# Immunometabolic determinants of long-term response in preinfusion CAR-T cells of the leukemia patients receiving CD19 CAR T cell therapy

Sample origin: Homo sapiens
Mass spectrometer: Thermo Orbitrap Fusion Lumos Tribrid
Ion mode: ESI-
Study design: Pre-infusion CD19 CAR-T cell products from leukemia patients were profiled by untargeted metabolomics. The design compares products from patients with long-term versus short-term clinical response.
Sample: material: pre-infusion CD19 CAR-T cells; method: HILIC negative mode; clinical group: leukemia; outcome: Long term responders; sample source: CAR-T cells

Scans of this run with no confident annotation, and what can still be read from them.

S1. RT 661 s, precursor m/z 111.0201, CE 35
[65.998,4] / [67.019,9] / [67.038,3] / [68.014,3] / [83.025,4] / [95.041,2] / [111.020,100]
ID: Composition C4H3N2O2-; not identified further.

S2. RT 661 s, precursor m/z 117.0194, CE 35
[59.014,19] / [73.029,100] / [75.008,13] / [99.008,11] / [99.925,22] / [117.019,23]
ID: [M-H]- of C4H6O4; best candidate, uncertain: Succinic acid, O=C(O)CCC(=O)O. (p = 0.63).
Ranked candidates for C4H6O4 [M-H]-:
- Succinic acid, O=C(O)CCC(=O)O: 0.63
- none of these: 0.37
Annotated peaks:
- m/z 59.014 C2H3O2- (C2H2O2 lost)
- m/z 73.029 C3H5O2- (CO2 lost)
- m/z 75.008 C2H3O3- (C2H2O lost)
- m/z 99.008 C4H3O3- (H2O lost)
- m/z 117.019 C4H5O4- precursor

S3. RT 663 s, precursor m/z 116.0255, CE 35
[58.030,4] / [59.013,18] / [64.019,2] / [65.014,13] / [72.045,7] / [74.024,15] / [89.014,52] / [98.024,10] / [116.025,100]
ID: Ion C6H2N3-, likely [M-H]- of C6H3N3; structure open.

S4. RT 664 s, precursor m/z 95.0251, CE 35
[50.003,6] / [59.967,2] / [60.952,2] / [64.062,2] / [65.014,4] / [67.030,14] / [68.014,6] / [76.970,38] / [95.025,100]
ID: Ion C4H3N2O-, likely [M-H]- of C4H4N2O; structure open.

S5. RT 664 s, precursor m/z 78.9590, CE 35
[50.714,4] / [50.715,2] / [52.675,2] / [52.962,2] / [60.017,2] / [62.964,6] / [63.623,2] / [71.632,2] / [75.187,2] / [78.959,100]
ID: Best ion formula, uncertain: CClO2-. A better scan would help confirm this.

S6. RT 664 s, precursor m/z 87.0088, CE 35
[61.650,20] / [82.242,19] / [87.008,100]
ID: Composition C3H3O3-; not identified further. A better scan would help confirm this.

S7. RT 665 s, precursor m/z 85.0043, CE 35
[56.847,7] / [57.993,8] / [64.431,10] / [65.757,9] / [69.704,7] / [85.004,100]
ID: Best ion formula, uncertain: C2HN2O2-. A better scan would help confirm this.

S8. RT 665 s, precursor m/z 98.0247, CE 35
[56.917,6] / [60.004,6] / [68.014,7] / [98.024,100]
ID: Composition C4H4NO2-; not identified further.

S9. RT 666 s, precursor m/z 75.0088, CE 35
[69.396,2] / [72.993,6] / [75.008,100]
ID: Composition C2H3O3-; not identified further. A better scan would help confirm this.

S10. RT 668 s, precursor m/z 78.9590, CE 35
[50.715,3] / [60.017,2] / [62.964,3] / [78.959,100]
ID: Best ion formula, uncertain: CClO2-. A better scan would help confirm this.

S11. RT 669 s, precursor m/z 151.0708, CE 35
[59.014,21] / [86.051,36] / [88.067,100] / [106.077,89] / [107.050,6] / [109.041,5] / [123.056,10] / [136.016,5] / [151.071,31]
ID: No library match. Formula: undetermined. Low-mass fragments fit 59.014 C2H3O2-.

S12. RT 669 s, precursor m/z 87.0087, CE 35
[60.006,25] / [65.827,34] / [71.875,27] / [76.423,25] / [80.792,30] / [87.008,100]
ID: Composition C3H3O3-; not identified further. A better scan would help confirm this.

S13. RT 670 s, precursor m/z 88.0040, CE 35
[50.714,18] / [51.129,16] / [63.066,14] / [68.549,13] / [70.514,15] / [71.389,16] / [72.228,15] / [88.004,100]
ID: Composition C2H2NO3-; not identified further. A better scan would help confirm this.

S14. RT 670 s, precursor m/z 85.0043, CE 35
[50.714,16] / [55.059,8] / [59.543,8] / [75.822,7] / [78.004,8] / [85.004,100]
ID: Composition C2HN2O2-; not identified further. A better scan would help confirm this.

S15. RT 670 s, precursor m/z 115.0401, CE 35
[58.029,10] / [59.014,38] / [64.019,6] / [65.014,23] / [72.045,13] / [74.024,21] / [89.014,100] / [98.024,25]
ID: Best ion formula, uncertain: C5H7O3-. Much of the strong signal is not assigned to this ion.

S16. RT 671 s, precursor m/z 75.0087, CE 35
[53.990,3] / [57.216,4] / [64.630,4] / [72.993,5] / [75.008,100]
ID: Composition C2H3O3-; not identified further. A better scan would help confirm this.

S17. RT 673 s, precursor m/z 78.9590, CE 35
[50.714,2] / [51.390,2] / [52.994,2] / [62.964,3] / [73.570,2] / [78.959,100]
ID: Best ion formula, uncertain: CClO2-. A better scan would help confirm this.

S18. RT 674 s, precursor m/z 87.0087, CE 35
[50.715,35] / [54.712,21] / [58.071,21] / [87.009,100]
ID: Composition C3H3O3-; not identified further. A better scan would help confirm this.

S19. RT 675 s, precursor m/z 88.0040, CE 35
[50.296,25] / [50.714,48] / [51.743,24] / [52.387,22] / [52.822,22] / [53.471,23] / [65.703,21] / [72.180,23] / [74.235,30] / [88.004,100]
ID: Composition C2H2NO3-; not identified further. A better scan would help confirm this. Much of the strong signal is not assigned to this ion.

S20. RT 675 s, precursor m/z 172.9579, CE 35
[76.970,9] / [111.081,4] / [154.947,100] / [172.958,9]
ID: Likely inorganic or metal-containing ion. (p = 0.80)

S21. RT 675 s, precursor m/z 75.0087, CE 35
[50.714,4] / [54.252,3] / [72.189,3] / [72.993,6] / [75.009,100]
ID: Composition C2H3O3-; not identified further. A better scan would help confirm this.

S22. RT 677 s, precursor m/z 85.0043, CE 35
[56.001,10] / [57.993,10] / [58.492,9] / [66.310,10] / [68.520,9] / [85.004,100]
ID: Composition C2HN2O2-; not identified further. A better scan would help confirm this.

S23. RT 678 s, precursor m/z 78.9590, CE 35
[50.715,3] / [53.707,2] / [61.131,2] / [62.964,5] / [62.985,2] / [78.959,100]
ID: Best ion formula, uncertain: CClO2-. A better scan would help confirm this.

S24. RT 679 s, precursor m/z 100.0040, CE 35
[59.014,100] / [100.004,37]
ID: Composition C3H2NO3-; not identified further. Much of the strong signal is not assigned to this ion.

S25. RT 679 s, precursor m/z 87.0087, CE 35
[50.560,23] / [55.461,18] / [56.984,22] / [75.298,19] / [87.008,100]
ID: Best ion formula, uncertain: C3H3O3-. A better scan would help confirm this.

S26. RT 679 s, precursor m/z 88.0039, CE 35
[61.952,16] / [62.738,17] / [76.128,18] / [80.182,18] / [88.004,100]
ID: Composition C2H2NO3-; not identified further. A better scan would help confirm this.

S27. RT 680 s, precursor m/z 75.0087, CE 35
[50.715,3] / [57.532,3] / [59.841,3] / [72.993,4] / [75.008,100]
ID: Composition C2H3O3-; not identified further. A better scan would help confirm this.

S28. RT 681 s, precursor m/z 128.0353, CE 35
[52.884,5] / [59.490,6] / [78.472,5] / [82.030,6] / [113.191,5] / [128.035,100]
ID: Composition C5H6NO3-; not identified further. A better scan would help confirm this.

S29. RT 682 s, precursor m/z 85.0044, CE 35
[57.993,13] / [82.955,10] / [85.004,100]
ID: Ion C2HN2O2-, likely [M-H]- of C2H2N2O2; structure open. A better scan would help confirm this. (p = 0.86).
Annotated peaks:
- m/z 57.993 CNO2- (HCN lost)
- m/z 85.004 C2HN2O2- precursor

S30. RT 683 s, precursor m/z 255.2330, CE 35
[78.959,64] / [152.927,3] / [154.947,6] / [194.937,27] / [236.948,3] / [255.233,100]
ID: Composition C16H31O2-; not identified further.
